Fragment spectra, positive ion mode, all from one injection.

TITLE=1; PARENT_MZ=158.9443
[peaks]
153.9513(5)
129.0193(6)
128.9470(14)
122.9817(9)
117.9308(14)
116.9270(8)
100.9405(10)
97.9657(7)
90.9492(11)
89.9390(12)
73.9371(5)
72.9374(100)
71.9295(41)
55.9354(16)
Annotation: Reads as inorganic or metal-containing ion. Confidence 0.80. Elutes at 1673 s.

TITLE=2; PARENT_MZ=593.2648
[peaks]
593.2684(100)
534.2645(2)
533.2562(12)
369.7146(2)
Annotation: Best ion formula, uncertain: C32H42NaO9+. A better scan would help confirm this. Confidence 0.51. Elutes at 1297 s.

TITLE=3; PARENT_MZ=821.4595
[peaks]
411.2341(8)
394.2376(11)
393.2282(34) [C22H33O6+]
377.2281(5)
376.2141(26)
375.2145(100)
358.2110(6)
357.2044(10) [C22H29O4+]
333.2060(20) [C20H29O4+]
323.1717(6) [C14H27O8+]
316.2111(5)
315.1942(21) [C20H27O3+]
309.1712(19) [C17H25O5+]
305.2077(5) [C19H29O3+]
298.1801(9)
297.1693(45) [C16H25O5+]
287.2005(5) [C19H27O2+]
281.1791(5)
255.1577(5) [C14H23O4+]
201.1290(10) [C14H17O+]
175.1451(13)
113.0975(12) [C7H13O+]
Annotation: Best ion formula, uncertain: C44H69O14+. A better scan would help confirm this. Confidence 0.60. Elutes at 796 s.
Possible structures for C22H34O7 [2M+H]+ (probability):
- Forskolin, C=CC1(C)CC(=O)C2(O)C(C)(O1)C(OC(C)=O)C(O)C1C(C)(C)CCC(O)C12C 0.30
- Isoforskolin, C=CC1(C)CC(=O)C2(O)C(C)(O1)C(O)C(OC(C)=O)C1C(C)(C)CCC(O)C12C 0.06
- none of these 0.64

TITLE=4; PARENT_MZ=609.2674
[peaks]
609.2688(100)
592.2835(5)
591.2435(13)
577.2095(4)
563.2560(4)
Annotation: Best ion formula, uncertain: C32H42NaO10+. A better scan would help confirm this. Elutes at 1208 s.

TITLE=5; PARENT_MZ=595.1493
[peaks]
475.1211(4)
451.1245(4)
450.1752(4)
450.1075(10)
449.1079(58) [C21H21O11+]
417.1724(5) [C26H25O5+]
289.0485(8)
288.0547(26)
287.0542(100) [C15H11O6+]
281.0793(4)
253.1974(4)
147.0820(7) [C10H11O+]
129.0715(6) [C10H9+]
85.0306(13)
71.0476(11) [C4H7O+]
Annotation: Likely formula C30H26O13 ([M+H]+, ion C30H27O13+). Likely class: Flavonoids. Confidence 0.71. Elutes at 321 s.
Possible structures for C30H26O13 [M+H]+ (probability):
- Tiliroside, O=C(C=Cc1ccc(O)cc1)OCC1OC(Oc2c(-c3ccc(O)cc3)oc3cc(O)cc(O)c3c2=O)C(O)C(O)C1O 0.10
- buddlenoid A, O=C(C=Cc1ccc(O)cc1)OCC1OC(Oc2cc(O)c3c(=O)c(O)c(-c4ccc(O)cc4)oc3c2)C(O)C(O)C1O 0.05
- O=C(C=Cc1ccc(O)cc1)OCC1OC(Oc2cc3c(O)cc(=O)cc-3oc2-c2ccc(O)c(O)c2)C(O)C(O)C1O 0.04
- 7-O-(4-Hydroxycinnamoyl) astragalin, O=C(C=Cc1ccc(O)cc1)Oc1cc(O)c2c(=O)c(OC3OC(CO)C(O)C(O)C3O)c(-c3ccc(O)cc3)oc2c1 0.03
- none of these 0.78

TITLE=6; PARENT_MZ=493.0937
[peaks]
333.1654(5)
333.0884(11)
319.0683(5)
318.0761(20)
317.0664(100) [C16H13O7+]
315.0439(6)
306.1076(7)
305.0692(11)
157.0958(6)
123.1082(5)
Annotation: Likely formula C22H20O13 ([M+H]+, ion C22H21O13+). Likely class: Flavonoids. A better scan would help confirm this. Confidence 0.85. Elutes at 366 s.

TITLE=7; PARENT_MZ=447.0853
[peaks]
439.7914(6)
305.1441(5)
287.0975(7)
287.0554(11) [C15H11O6+]
272.0660(12)
271.0606(100) [C15H11O5+]
251.1601(5)
Annotation: [M+H]+ of C21H18O11; probably apigenin-7-O-glucuronide, O=C(O)C1OC(Oc2cc(O)c3c(=O)cc(-c4ccc(O)cc4)oc3c2)C(O)C(O)C1O or a near isomer. Likely class: Flavonoids. Confidence 0.76. Elutes at 395 s.
Possible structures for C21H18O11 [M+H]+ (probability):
- apigenin-7-O-glucuronide, O=C(O)C1OC(Oc2cc(O)c3c(=O)cc(-c4ccc(O)cc4)oc3c2)C(O)C(O)C1O 0.18
- baicalin, O=C(O)C1OC(Oc2cc3oc(-c4ccccc4)cc(=O)c3c(O)c2O)C(O)C(O)C1O 0.08
- none of these 0.74

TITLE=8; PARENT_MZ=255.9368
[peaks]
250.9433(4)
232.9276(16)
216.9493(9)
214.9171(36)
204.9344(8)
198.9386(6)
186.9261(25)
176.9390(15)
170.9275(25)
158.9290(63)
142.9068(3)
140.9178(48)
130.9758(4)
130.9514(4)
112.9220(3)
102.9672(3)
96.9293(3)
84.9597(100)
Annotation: Reads as inorganic or metal-containing ion. Confidence 0.80. Elutes at 43 s.

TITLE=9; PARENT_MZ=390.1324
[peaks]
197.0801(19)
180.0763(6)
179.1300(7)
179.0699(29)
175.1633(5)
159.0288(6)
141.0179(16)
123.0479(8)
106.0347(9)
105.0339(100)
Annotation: Reads as metal adduct ion. Confidence 0.56. Elutes at 279 s.

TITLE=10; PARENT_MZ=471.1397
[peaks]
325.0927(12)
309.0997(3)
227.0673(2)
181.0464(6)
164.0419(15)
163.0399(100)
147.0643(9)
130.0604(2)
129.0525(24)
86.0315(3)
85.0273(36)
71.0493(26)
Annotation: Reads as metal adduct ion. Confidence 0.58. Elutes at 357 s.

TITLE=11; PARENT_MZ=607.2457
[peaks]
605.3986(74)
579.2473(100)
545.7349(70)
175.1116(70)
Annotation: Best ion formula, uncertain: C32H40NaO10+. A better scan would help confirm this. Elutes at 1148 s.

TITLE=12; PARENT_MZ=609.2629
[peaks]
609.2693(100) [C32H42NaO10+ (precursor)]
593.2519(1)
592.2623(3)
591.2614(12) [C32H40NaO9+]
560.3186(1)
559.2218(2)
549.3033(1)
549.2538(1) [C32H37O8+]
531.2220(1)
489.3917(1)
477.2081(1)
383.3264(1)
Annotation: Best ion formula, uncertain: C32H42NaO10+. A better scan would help confirm this. Confidence 0.75. Elutes at 1241 s.

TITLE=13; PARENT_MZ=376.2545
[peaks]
376.2575(100) [C21H34N3O3+ (precursor)]
303.2086(6) [C18H27N2O2+]
302.1883(9) [C17H24N3O2+]
293.2072(12)
292.1976(10)
218.1419(7)
209.1242(11)
Annotation: [M+H]+ of C21H33N3O3; best candidate, uncertain: CC(C)(C)C(=O)Nc1cc(NC(=O)C(C)(C)C)cc(NC(=O)C(C)(C)C)c1. A better scan would help confirm this. Confidence 0.57. Elutes at 1430 s.
Possible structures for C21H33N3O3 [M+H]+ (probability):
- CC(C)(C)C(=O)Nc1cc(NC(=O)C(C)(C)C)cc(NC(=O)C(C)(C)C)c1 0.57
- none of these 0.43

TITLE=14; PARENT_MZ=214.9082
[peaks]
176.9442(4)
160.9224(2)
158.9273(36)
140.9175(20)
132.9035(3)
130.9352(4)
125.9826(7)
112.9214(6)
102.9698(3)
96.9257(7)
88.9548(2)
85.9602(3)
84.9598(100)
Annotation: Reads as inorganic or metal-containing ion. Confidence 0.80. Elutes at 40 s.

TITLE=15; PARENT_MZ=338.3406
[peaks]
149.1322(17) [C11H17+]
135.1169(29) [C10H15+]
128.1065(20) [C7H14NO+]
125.0959(20) [C8H13O+]
121.1008(29) [C9H13+]
114.0906(39) [C6H12NO+]
111.1163(37) [C8H15+]
111.0798(31) [C7H11O+]
109.1005(33) [C8H13+]
107.0853(19) [C8H11+]
100.0749(42) [C5H10NO+]
97.1008(91) [C7H13+]
97.0643(27) [C6H9O+]
95.0860(44) [C7H11+]
93.0693(18) [C7H9+]
86.0592(17) [C4H8NO+]
85.1013(26) [C6H13+]
83.0852(100) [C6H11+]
81.0695(42) [C6H9+]
71.0848(39) [C5H11+]
69.0693(76) [C5H9+]
67.0544(17) [C5H7+]
Annotation: A weak lead: FA 22:1 amide, C22H43NO, [M+H]+. Confidence 0.57. Elutes at 1427 s.

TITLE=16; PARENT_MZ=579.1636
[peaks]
435.1104(3)
434.1157(11)
433.1139(38) [C21H21O10+]
273.0686(7)
272.0629(16)
271.0603(100) [C15H11O5+]
147.0658(3)
129.0563(3)
85.0285(6) [C4H5O2+]
71.0477(5) [C4H7O+]
Annotation: Tentatively Isorhoifolin, CC1OC(OCC2OC(Oc3cc(O)c4c(=O)cc(-c5ccc(O)cc5)oc4c3)C(O)C(O)C2O)C(O)C(O)C1O or a related isomer (C27H30O14, [M+H]+). Confidence 0.68. Elutes at 374 s.
Possible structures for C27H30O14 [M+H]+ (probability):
- Isorhoifolin, CC1OC(OCC2OC(Oc3cc(O)c4c(=O)cc(-c5ccc(O)cc5)oc4c3)C(O)C(O)C2O)C(O)C(O)C1O 0.68
- none of these 0.32

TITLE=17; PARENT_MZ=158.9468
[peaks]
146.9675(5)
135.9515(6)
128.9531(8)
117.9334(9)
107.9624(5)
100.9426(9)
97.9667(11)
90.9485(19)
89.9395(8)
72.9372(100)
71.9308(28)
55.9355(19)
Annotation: Reads as inorganic or metal-containing ion. Confidence 0.80. Elutes at 1671 s.

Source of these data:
Species: Eremophila compressa
Acquired on: micrOTOF-Q II
Preparation in this study: Leaf material extracted (weight normalised), 50% acetonitrile extract, LC-MS/MS on micrOTOF-Q II, used for feature-based molecular networking.
Study design: Leaf extracts of 291 species and subspecies of the plant tribe Myoporeae, mainly Eremophila, were profiled by untargeted LC-MS/MS to build a molecular network of chemical diversity. Samples are grouped by phylogenetic clade, leaf traits, pollination, distribution and traditional use. Pooled QC samples are included.
Setting: southwestern temperate
Material: leaf extract
Phylogenetic clade: h
Data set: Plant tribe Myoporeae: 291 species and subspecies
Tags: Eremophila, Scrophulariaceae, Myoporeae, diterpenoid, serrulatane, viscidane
